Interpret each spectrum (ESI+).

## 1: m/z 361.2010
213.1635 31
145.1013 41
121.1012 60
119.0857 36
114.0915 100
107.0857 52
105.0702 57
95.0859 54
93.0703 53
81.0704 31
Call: Small ions: 119.0857 C9H11+, 114.0915 C6H12NO+, 107.0857 C8H11+, 105.0702 C8H9+, 95.0859 C7H11+, 93.0703 C7H9+, 81.0704 C6H9+. Retention time: 4.3 min.

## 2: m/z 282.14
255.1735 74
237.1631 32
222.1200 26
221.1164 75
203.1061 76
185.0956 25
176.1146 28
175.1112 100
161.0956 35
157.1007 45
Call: Not annotated. Retention time: 4.4 min.

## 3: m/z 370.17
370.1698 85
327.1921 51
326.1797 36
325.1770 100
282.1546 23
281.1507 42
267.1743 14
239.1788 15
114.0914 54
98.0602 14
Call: Likely formula C20H26O5 ([M+Na]+, ion C20H26NaO5+). What was isolated is the M+1 isotope of that ion. Retention time: 4.4 min.

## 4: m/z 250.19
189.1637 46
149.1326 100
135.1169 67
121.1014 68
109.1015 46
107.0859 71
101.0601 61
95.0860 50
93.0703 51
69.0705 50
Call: Small ions: 149.1326 C11H17+, 109.1015 C8H13+, 107.0859 C8H11+, 95.0860 C7H11+, 93.0703 C7H9+. Retention time: 4.5 min.

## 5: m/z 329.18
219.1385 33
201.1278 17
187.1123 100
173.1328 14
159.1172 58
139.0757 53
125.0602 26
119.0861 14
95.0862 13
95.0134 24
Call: Small ions: 173.1328 C13H17+, 139.0757 C8H11O2+, 125.0602 C7H9O2+, 119.0861 C9H11+. Retention time: 4.6 min.

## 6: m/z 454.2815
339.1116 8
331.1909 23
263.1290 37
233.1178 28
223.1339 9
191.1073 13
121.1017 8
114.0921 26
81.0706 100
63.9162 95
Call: No annotation. Retention time: 4.6 min.

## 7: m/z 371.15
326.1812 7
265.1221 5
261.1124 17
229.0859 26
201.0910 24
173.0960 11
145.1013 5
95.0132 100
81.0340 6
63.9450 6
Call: Small ions: 95.0132 C5H3O2+, 81.0340 C5H5O+. Retention time: 4.6 min.

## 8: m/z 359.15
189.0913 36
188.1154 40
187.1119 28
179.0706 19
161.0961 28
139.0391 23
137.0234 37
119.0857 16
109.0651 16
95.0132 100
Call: Small ions: 139.0391 C7H7O3+, 119.0857 C9H11+, 109.0651 C7H9O+, 95.0132 C5H3O2+. Retention time: 4.6 min.

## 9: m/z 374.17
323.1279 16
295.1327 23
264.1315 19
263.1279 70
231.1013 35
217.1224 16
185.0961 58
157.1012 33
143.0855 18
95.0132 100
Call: Small ions: 157.1012 C12H13+, 143.0855 C11H11+, 95.0132 C5H3O2+. Retention time: 4.4 min.

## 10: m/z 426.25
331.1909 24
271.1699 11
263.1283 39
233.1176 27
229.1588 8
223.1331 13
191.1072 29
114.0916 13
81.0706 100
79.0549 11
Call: Small ions: 114.0916 C6H12NO+. Retention time: 4.6 min.

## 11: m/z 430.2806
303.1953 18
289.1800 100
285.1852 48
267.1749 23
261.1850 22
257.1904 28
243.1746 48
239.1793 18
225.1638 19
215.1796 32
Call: Not annotated. Retention time: 4.6 min.

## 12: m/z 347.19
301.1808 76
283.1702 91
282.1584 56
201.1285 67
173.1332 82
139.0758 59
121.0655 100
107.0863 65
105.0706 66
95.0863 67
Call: Small ions: 139.0758 C8H11O2+. Retention time: 4.6 min.

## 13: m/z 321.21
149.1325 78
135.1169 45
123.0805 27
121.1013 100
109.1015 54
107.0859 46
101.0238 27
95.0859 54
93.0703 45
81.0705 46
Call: Small ions: 149.1325 C11H17+, 109.1015 C8H13+, 107.0859 C8H11+, 101.0238 C4H5O3+, 95.0859 C7H11+, 93.0703 C7H9+, 81.0705 C6H9+. Retention time: 4.3 min.

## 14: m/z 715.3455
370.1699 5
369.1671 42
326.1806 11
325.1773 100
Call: Unassigned. Retention time: 4.2 min.

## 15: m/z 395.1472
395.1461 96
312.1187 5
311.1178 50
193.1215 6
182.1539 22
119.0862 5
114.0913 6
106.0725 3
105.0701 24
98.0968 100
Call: Small ions: 114.0913 C6H12NO+, 105.0701 C8H9+, 98.0968 C6H12N+. Retention time: 4.4 min.

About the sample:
Species: Euphorbiaceae
Mass spectrometer: Q-Exactive Plus
Preparation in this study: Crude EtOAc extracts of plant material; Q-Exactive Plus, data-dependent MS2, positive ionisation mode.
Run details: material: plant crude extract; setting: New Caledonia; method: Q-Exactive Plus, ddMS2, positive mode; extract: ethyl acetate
Dataset: New Caledonian Euphorbiaceae part1
